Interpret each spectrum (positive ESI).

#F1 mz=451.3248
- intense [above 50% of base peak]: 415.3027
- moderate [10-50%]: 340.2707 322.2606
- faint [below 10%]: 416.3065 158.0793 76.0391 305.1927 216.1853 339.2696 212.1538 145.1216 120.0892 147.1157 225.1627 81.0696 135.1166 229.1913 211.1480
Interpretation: Losses from the precursor: 2 H2O to 415.3027. Small ions: 76.0391 C2H6NO2+. tR 623 s.

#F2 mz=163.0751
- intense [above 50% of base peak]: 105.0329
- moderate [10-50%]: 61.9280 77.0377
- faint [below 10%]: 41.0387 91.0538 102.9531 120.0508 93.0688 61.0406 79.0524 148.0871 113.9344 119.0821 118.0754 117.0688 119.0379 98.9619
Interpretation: Tentative formulas, best first: C10H11O2+ (43% of fragment height). If C10H11O2+: main product ions: 105.0329 C7H5O+, 93.0688 C7H9+, 91.0538 C7H7+, 77.0377 C6H5+, 41.0387 C3H5+. tR 625 s.

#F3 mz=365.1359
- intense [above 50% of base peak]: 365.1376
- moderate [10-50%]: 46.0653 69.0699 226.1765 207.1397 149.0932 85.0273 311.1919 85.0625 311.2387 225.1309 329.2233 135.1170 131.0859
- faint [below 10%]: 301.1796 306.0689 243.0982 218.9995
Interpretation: Small ions: 135.1170 C10H15+, 131.0859 C10H11+, 69.0699 C5H9+, 46.0653 C2H8N+. tR 625 s.

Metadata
Organism: Homo sapiens
Acquired on: 6545 Q-TOF LC/MS
Study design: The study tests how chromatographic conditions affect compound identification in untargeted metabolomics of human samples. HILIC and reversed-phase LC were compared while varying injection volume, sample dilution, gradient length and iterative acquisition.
Dose: 5 uL injection
Method: reversed-phase LC
Project: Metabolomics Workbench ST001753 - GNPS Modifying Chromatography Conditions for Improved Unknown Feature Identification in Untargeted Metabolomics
Tags: GNPS
